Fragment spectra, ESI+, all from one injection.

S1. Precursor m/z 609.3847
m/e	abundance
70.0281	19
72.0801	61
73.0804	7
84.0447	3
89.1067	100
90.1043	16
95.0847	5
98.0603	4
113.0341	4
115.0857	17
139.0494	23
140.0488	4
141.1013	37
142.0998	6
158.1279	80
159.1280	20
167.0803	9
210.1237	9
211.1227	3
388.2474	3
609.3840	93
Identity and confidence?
Low-mass fragments fit 158.1279 C7H16N3O+, 139.0494 C6H7N2O2+, 115.0857 C5H11N2O+, 89.1067 C4H13N2+, 72.0801 C4H10N+, 70.0281 C3H4NO+. No confident formula. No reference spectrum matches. Eluted at 9.7 min.

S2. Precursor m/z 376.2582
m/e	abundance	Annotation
125.0705	5	C6H9N2O+
126.0544	4	C6H8NO2+
191.1190	2
208.1445	8	C11H18N3O+
209.1284	23	C11H17N2O2+
218.1289	9	C12H16N3O+
219.1126	3	C12H15N2O2+
275.1761	11	C16H23N2O2+ (piece *c1cc(NC(=O)C(C)(C)C)cc(NC(=O)C(C)(C)C)c1)
276.1780	2
292.2019	21	C16H26N3O2+ (piece *Nc1cc(NC(=O)C(C)(C)C)cc(NC(=O)C(C)(C)C)c1)
293.1870	8
302.1873	15	C19H26O3+•
303.1873	3
376.2590	100	C21H34N3O3+ (precursor)
Annotation?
[M+H]+ of C21H33N3O3, probably CC(C)(C)C(=O)Nc1cc(NC(=O)C(C)(C)C)cc(NC(=O)C(C)(C)C)c1. Likely class: Benzene and substituted derivatives. (p = 0.71). Eluted at 9.4 min.
Chance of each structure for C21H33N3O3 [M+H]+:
- 71% CC(C)(C)C(=O)Nc1cc(NC(=O)C(C)(C)C)cc(NC(=O)C(C)(C)C)c1
- 29% none of these

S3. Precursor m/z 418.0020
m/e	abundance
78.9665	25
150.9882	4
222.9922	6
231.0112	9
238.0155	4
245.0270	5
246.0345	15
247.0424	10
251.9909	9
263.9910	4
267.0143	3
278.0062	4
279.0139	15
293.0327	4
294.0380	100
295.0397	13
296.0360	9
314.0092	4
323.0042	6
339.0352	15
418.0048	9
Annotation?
Ranked ion formulas (unconfirmed): C18H12NO7S2+ (score 0.09, explains 100%). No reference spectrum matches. Eluted at 9.8 min.

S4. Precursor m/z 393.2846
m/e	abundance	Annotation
209.1290	8
275.1758	4
292.2019	14	C16H26N3O2+
293.1872	12	C19H23N3+•
302.1863	14	C19H26O3+•
376.2595	100	C21H34N3O3+
377.2634	21
Best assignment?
Tentatively CC(C)(C)C(=O)Nc1cc(NC(=O)C(C)(C)C)cc(NC(=O)C(C)(C)C)c1 (C21H33N3O3, [M+NH4]+). Likely class: Benzene and substituted derivatives. (p = 0.67). Eluted at 9.5 min.
Chance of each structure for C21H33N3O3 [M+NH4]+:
- 67% CC(C)(C)C(=O)Nc1cc(NC(=O)C(C)(C)C)cc(NC(=O)C(C)(C)C)c1
- 5% N-[3,5-bis(2-methylbutanoylamino)phenyl]-2-methylbutanamide, CCC(C)C(=O)Nc1cc(NC(=O)C(C)CC)cc(NC(=O)C(C)CC)c1
- 28% none of these

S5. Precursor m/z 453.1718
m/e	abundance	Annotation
195.0621	23	C8H12NaO4+
196.0656	2
281.0993	34
282.1034	5
367.1359	10
368.1395	2
374.0375	1
453.1723	100	C20H30NaO10+ (precursor)
Annotation?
Tentatively CC1CC(=O)OC(C)CC(=O)OC(C)CC(=O)OC(C)CC(=O)OC(C)CC(=O)O1 (C20H30O10, [M+Na]+). Likely class: Carboxylic acids and derivatives. (p = 0.51). Eluted at 9.8 min.
Chance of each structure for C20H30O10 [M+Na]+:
- 51% CC1CC(=O)OC(C)CC(=O)OC(C)CC(=O)OC(C)CC(=O)OC(C)CC(=O)O1
- 4% CCC1OC(=O)C(CC)OC(=O)C(CC)OC(=O)C(CC)OC(=O)C(CC)OC1=O
- 45% none of these

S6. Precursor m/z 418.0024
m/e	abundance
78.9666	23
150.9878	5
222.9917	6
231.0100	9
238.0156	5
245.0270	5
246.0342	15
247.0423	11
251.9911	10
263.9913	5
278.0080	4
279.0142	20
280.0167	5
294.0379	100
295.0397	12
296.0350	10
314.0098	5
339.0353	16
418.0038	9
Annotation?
Ranked ion formulas (unconfirmed): C18H12NO7S2+ (score 0.11, explains 100%). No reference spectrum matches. Eluted at 9.7 min.

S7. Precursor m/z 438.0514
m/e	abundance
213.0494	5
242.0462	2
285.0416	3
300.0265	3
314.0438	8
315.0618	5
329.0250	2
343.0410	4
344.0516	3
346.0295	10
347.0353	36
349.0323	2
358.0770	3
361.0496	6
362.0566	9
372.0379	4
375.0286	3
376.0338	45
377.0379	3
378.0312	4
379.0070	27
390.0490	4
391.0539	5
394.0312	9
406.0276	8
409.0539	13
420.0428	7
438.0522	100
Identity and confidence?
No confident formula. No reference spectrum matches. Eluted at 9.9 min.

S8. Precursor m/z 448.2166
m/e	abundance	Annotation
69.0330	74	C4H5O+
87.0438	12	C4H7O2+
155.0693	100	C8H11O3+
156.0730	10
173.0802	13	C8H13O4+
241.1065	40	C12H17O5+
242.1098	5
259.1167	18	C12H19O6+
327.1432	9	C16H23O7+
345.1537	20	C16H25O8+
431.1907	40	C20H31O10+
432.1946	9
448.2173	17	C20H34NO10+ (precursor)
Which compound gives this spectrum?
Tentatively CC1CC(=O)OC(C)CC(=O)OC(C)CC(=O)OC(C)CC(=O)OC(C)CC(=O)O1 (C20H30O10, [M+NH4]+). (p = 0.52). Eluted at 9.8 min.
Chance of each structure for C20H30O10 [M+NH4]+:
- 52% CC1CC(=O)OC(C)CC(=O)OC(C)CC(=O)OC(C)CC(=O)OC(C)CC(=O)O1
- 48% none of these

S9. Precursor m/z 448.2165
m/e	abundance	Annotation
69.0329	61	C4H5O+
87.0434	14	C4H7O2+
155.0697	100	C8H11O3+
156.0729	6
173.0801	12	C8H13O4+
241.1071	32	C12H17O5+
242.1102	4
259.1176	16	C12H19O6+
260.1210	3
327.1429	9	C16H23O7+
345.1549	16	C16H25O8+
346.1568	5
431.1917	29	C20H31O10+
432.1962	7
448.2164	15	C20H34NO10+ (precursor)
Best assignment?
Tentatively CC1CC(=O)OC(C)CC(=O)OC(C)CC(=O)OC(C)CC(=O)OC(C)CC(=O)O1 (C20H30O10, [M+NH4]+). Likely class: Carboxylic acids and derivatives. (p = 0.52). Eluted at 9.8 min.
Chance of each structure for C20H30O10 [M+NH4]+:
- 52% CC1CC(=O)OC(C)CC(=O)OC(C)CC(=O)OC(C)CC(=O)OC(C)CC(=O)O1
- 48% none of these

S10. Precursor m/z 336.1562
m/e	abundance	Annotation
81.0692	6	C6H9+
123.1161	13	C9H15+
124.1117	56	C8H14N+
125.1147	5
136.0519	100	C5H11ClNO+
137.0542	4
138.0489	17
162.0669	4
242.1376	7	C12H20NO4+
336.1573	31	C15H27ClNO5+ (precursor)
Annotation?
Tentative composition C15H27ClNO5+. (p = 0.50). Eluted at 9.5 min.
Chance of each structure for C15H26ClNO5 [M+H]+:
- 15% CC1(C)CC(OC(=O)CCC(=O)O)CC(C)(C)N1OCCCl (in silico)
- 85% none of these

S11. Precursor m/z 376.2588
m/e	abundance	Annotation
125.0705	4	C6H9N2O+
208.1433	6	C11H18N3O+
209.1278	15	C11H17N2O2+
218.1282	6	C12H16N3O+
275.1735	10	C16H23N2O2+
292.2014	15	C16H26N3O2+
293.1870	7
302.1855	11	C17H24N3O2+
376.2589	100	C21H34N3O3+ (precursor)
Which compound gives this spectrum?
Tentatively CC(C)(C)C(=O)Nc1cc(NC(=O)C(C)(C)C)cc(NC(=O)C(C)(C)C)c1 (C21H33N3O3, [M+H]+). Likely class: Benzene and substituted derivatives. (p = 0.70). Eluted at 9.4 min.
Chance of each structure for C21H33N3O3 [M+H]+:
- 70% CC(C)(C)C(=O)Nc1cc(NC(=O)C(C)(C)C)cc(NC(=O)C(C)(C)C)c1
- 30% none of these

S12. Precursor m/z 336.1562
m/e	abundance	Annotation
81.0692	5	C6H9+
123.1156	13	C9H15+
124.1114	55	C8H14N+
125.1146	4
136.0519	100	C5H11ClNO+
137.0546	6
138.0487	16
242.1378	8	C12H20NO4+
336.1562	49	C15H27ClNO5+ (precursor)
Which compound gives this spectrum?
Tentative composition C15H27ClNO5+. (p = 0.50). Eluted at 9.4 min.
Chance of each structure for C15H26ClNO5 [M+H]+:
- 15% CC1(C)CC(OC(=O)CCC(=O)O)CC(C)(C)N1OCCCl (in silico)
- 85% none of these

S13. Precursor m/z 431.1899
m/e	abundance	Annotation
69.0330	56	C4H5O+
70.0365	4
87.0437	10	C4H7O2+
155.0697	100	C8H11O3+
156.0736	8
173.0799	10	C8H13O4+
241.1069	19	C12H17O5+
259.1172	11	C12H19O6+
345.1541	6	C16H25O8+
Annotation?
Tentatively CC1CC(=O)OC(C)CC(=O)OC(C)CC(=O)OC(C)CC(=O)OC(C)CC(=O)O1 (C20H30O10, [M+H]+). Likely class: Carboxylic acids and derivatives. (p = 0.56). Eluted at 9.8 min.
Chance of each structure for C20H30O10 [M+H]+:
- 56% CC1CC(=O)OC(C)CC(=O)OC(C)CC(=O)OC(C)CC(=O)OC(C)CC(=O)O1
- 44% none of these

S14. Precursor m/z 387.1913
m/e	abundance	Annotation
71.0485	4	C4H7O+
83.0488	9	C5H7O+
101.0593	4
119.0487	14	C8H7O+
147.1160	5	C11H15+
175.0149	100	C6H8O4P+
176.0183	6
193.0252	3
227.0466	6	C10H12O4P+
231.0780	6	C10H16O4P+
275.0675	6	C11H16O6P+
331.1302	75	C15H24O6P+
332.1346	12
387.1935	62	C19H32O6P+ (precursor)
Best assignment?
Tentative composition C19H32O6P+. (p = 0.66). Eluted at 9.9 min.
Chance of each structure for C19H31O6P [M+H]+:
- 18% CC(C)(C)c1ccc(OP2(=O)OCC(CO)(CO)CO2)c(C(C)(C)C)c1 (in silico)
- 82% none of these

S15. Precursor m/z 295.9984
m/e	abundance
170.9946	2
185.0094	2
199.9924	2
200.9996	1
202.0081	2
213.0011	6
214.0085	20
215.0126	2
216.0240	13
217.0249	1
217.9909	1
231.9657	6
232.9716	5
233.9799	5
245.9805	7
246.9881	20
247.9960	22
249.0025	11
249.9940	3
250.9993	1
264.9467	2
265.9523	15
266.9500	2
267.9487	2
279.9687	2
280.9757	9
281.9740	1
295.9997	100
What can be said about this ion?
Likely iron adduct ion: FeC14H10NO3+. (p = 0.80). Eluted at 9.9 min.

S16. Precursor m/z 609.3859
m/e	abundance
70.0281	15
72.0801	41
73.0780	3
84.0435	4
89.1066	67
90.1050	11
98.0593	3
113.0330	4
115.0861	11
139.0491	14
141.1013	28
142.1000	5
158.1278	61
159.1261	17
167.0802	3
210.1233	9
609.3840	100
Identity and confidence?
Low-mass fragments fit 158.1278 C7H16N3O+, 139.0491 C6H7N2O2+, 115.0861 C5H11N2O+, 89.1066 C4H13N2+, 84.0435 C4H6NO+, 72.0801 C4H10N+, 70.0281 C3H4NO+. No confident formula. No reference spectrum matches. Eluted at 9.7 min.

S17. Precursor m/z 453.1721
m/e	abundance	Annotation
195.0623	18	C8H12NaO4+
196.0660	2
281.0988	26	C12H18NaO6+
282.1045	4
367.1357	7
453.1730	100	C20H30NaO10+ (precursor)
Best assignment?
Tentatively CC1CC(=O)OC(C)CC(=O)OC(C)CC(=O)OC(C)CC(=O)OC(C)CC(=O)O1 (C20H30O10, [M+Na]+). Likely class: Carboxylic acids and derivatives. (p = 0.51). Eluted at 9.8 min.
Chance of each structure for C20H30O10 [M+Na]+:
- 51% CC1CC(=O)OC(C)CC(=O)OC(C)CC(=O)OC(C)CC(=O)OC(C)CC(=O)O1
- 4% CCC1OC(=O)C(CC)OC(=O)C(CC)OC(=O)C(CC)OC(=O)C(CC)OC1=O
- 45% none of these

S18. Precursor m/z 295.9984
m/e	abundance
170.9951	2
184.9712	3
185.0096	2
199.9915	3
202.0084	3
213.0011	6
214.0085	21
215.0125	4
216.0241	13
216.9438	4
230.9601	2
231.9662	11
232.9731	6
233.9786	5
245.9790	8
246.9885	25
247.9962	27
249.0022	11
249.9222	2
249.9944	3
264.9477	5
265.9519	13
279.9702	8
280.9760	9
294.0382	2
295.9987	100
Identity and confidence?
Likely iron adduct ion: FeC14H10NO3+. (p = 0.80). Eluted at 9.9 min.

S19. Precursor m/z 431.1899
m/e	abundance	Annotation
69.0331	52	C4H5O+
87.0439	8	C4H7O2+
155.0699	100	C8H11O3+
156.0723	6
173.0800	8	C8H13O4+
241.1067	19	C12H17O5+
259.1179	9	C12H19O6+
345.1536	5	C16H25O8+
Which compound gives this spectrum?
Tentatively CC1CC(=O)OC(C)CC(=O)OC(C)CC(=O)OC(C)CC(=O)OC(C)CC(=O)O1 (C20H30O10, [M+H]+). Likely class: Carboxylic acids and derivatives. (p = 0.56). Eluted at 9.8 min.
Chance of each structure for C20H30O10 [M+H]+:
- 56% CC1CC(=O)OC(C)CC(=O)OC(C)CC(=O)OC(C)CC(=O)OC(C)CC(=O)O1
- 44% none of these

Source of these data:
Species: Burkholderia cenocepacia
Acquired on: impact II
This injection: medium: M9 minimal medium; extract: ethyl acetate; genotype: wild type; method: positive mode, impact II; strain: J2315
Title: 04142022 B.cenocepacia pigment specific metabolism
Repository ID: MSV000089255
